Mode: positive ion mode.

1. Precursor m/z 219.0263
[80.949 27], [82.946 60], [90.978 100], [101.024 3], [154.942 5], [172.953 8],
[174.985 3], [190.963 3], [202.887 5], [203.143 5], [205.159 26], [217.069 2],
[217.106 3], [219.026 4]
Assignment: Reads as inorganic or metal-containing ion. Estimated probability 0.80. It comes off at 1.4 min.

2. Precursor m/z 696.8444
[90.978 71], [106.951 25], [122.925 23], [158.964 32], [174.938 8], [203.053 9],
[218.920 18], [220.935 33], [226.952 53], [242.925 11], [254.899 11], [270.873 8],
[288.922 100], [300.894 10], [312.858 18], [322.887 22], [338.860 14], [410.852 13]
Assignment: Reads as inorganic or metal-containing ion. Estimated probability 0.65. It comes off at 1.4 min.

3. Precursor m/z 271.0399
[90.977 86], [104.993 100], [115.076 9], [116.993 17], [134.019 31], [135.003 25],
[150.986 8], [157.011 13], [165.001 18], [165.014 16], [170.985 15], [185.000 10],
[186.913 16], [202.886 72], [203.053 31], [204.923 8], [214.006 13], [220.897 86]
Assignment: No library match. No confident formula. Precursor loses C6H12O6 to 90.977. It comes off at 1.4 min.

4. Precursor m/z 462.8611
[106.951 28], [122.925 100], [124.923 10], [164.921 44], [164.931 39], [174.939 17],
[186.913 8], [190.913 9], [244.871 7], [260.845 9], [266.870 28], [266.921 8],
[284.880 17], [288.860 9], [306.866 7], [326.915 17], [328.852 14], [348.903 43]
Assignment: Reads as inorganic or metal-containing ion. Estimated probability 0.65. It comes off at 1.4 min.

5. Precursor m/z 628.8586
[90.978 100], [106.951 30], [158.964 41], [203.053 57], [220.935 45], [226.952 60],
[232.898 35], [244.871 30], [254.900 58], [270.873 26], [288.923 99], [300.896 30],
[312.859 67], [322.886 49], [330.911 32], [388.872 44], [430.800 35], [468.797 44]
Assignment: Reads as inorganic or metal-containing ion. Estimated probability 0.65. It comes off at 1.5 min.

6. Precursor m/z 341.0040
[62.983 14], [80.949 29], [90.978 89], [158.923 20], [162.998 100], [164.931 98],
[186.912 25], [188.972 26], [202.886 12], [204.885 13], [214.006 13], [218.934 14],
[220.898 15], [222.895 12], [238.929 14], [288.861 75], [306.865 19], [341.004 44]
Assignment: Reads as inorganic or metal-containing ion. Estimated probability 0.65. It comes off at 1.5 min.

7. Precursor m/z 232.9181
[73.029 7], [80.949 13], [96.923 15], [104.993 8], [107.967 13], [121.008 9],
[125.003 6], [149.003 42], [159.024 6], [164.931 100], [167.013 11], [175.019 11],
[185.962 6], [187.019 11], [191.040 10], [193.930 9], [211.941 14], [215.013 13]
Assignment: Tentative composition C4H2NaO6S2+. It comes off at 1.5 min.

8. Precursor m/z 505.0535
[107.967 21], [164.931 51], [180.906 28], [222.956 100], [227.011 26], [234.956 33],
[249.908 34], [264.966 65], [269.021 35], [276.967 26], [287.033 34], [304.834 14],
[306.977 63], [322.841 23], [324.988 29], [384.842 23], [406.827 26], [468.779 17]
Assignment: Reads as inorganic or metal-containing ion. Estimated probability 0.65. It comes off at 1.5 min.

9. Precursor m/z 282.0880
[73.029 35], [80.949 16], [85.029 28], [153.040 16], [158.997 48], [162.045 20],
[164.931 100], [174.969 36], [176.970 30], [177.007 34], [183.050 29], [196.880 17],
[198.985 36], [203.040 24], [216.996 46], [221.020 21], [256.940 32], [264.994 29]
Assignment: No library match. No confident formula. Fragments with one fitting formula: 85.029 C4H5O2+, 73.029 C3H5O2+. It comes off at 1.5 min.

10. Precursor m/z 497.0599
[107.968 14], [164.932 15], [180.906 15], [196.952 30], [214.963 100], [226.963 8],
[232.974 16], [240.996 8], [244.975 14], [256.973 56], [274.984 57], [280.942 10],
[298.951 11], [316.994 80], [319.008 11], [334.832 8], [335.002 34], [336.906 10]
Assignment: Reads as inorganic or metal-containing ion. Estimated probability 0.80. It comes off at 1.5 min.

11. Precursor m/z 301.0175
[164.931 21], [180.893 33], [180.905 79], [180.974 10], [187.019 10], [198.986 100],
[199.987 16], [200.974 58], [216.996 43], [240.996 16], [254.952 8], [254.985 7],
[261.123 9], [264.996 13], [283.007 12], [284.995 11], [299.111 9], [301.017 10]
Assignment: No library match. No confident formula. Precursor loses 2 H2O to 264.996, C2H4O2 to 240.996. It comes off at 1.5 min.

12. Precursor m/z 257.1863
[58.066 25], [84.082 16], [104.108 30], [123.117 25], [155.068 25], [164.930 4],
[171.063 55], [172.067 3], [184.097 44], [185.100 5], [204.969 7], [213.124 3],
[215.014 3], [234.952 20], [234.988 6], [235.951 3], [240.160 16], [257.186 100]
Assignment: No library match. No confident formula. Fragments with one fitting formula: 123.117 C9H15+, 104.108 C5H14NO+, 84.082 C5H10N+. Possible markers: 104.108 (choline), 84.082 (lysine or pipecolate immonium). It comes off at 1.5 min.

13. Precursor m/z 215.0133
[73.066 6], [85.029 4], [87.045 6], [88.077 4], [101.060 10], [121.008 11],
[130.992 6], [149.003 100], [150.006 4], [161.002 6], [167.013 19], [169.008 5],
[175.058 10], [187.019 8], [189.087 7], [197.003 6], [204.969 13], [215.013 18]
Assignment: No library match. No confident formula. It comes off at 1.5 min.

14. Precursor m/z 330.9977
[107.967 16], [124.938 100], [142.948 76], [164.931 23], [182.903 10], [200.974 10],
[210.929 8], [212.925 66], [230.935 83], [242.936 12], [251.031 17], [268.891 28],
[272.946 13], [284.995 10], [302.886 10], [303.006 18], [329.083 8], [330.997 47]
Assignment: Reads as inorganic or metal-containing ion. Estimated probability 0.65. It comes off at 1.5 min.

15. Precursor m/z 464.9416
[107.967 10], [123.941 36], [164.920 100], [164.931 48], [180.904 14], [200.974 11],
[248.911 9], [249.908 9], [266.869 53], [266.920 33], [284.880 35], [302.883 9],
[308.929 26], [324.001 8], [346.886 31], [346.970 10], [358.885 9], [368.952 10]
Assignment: Reads as inorganic or metal-containing ion. Estimated probability 0.65. It comes off at 1.5 min.

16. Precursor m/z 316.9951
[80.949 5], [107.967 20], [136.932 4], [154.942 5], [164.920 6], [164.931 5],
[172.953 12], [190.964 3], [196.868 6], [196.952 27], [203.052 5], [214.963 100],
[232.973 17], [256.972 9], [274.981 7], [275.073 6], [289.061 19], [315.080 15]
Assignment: Reads as inorganic or metal-containing ion. Estimated probability 0.65. It comes off at 1.5 min.

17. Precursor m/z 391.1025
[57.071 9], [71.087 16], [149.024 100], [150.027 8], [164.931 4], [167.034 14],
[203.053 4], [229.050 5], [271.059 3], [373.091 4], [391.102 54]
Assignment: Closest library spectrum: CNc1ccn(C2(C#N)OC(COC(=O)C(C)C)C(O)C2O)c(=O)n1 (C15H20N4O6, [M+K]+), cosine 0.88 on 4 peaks; too weak to name it. No confident formula. Fragments with one fitting formula: 71.087 C5H11+. It comes off at 1.5 min.

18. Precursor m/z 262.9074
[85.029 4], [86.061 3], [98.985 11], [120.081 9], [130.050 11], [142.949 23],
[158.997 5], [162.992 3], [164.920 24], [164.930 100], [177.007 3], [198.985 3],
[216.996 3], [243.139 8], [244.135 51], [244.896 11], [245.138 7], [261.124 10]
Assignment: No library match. No confident formula. Precursor loses H3PO4 to 164.930. It comes off at 1.5 min.

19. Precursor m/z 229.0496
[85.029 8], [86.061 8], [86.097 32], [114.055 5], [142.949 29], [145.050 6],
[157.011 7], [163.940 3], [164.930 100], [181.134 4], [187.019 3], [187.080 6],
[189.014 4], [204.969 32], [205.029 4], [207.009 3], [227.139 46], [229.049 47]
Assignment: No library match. No confident formula. Fragments with one fitting formula: 86.061 C4H8NO+, 85.029 C4H5O2+. It comes off at 1.5 min.

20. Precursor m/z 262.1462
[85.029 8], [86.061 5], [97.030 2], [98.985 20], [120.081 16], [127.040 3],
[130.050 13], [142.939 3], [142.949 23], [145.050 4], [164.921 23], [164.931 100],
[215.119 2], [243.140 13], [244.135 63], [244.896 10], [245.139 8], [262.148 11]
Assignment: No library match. No confident formula. Fragments with one fitting formula: 130.050 C5H8NO3+, 120.081 C8H10N+, 85.029 C4H5O2+. Possible markers: 120.081 (phenylalanine immonium). It comes off at 1.5 min.

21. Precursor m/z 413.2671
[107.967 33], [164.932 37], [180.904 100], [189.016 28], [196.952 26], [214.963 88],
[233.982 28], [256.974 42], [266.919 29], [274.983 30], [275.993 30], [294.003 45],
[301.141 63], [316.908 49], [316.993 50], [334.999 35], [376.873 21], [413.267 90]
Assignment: Tentative composition C24H38NaO4+. This scan alone may not settle the call. Some main peaks are unassigned, so the spectrum may be mixed. It comes off at 1.6 min.

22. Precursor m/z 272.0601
[73.066 43] = C4H9O+, [85.029 11] = C4H5O2+, [101.024 22] = C4H5O3+, [101.060 55] = C5H9O2+, [111.045 27] = C6H7O2+, [123.117 12],
[129.055 22] = C6H9O3+, [149.003 16], [157.011 13], [171.065 33] = C8H11O4+, [183.065 10] = C9H11O4+, [198.113 12],
[213.128 24], [215.014 28], [229.049 31], [241.122 14], [251.034 18], [272.060 100] = C11H14NO5S+ (precursor)
Assignment: Tentative composition C11H14NO5S+. This scan alone may not settle the call. Estimated probability 0.87. It comes off at 1.6 min.

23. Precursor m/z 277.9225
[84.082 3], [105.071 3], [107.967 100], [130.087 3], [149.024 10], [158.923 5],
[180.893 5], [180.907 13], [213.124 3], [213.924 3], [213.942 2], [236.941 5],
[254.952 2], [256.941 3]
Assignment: Reads as inorganic or metal-containing ion. Estimated probability 0.65. It comes off at 1.6 min.

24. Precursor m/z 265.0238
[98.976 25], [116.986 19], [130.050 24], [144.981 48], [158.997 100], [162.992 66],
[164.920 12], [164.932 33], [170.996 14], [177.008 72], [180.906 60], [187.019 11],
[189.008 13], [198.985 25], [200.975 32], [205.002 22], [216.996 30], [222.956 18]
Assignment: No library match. No confident formula. Fragments with one fitting formula: 130.050 C5H8NO3+. It comes off at 1.6 min.

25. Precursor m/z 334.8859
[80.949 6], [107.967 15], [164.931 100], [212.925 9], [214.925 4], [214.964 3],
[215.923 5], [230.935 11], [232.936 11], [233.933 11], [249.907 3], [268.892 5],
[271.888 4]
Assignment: Reads as inorganic or metal-containing ion. Estimated probability 0.65. It comes off at 1.6 min.

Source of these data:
Instrument: Q Exactive
Study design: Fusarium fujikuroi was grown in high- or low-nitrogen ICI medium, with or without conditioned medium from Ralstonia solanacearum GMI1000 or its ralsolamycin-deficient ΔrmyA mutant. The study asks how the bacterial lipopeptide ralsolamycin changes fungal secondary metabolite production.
Run type: blank
Data set: Fusarium
Tags: Co-Culture 10% ICI 100% ICI
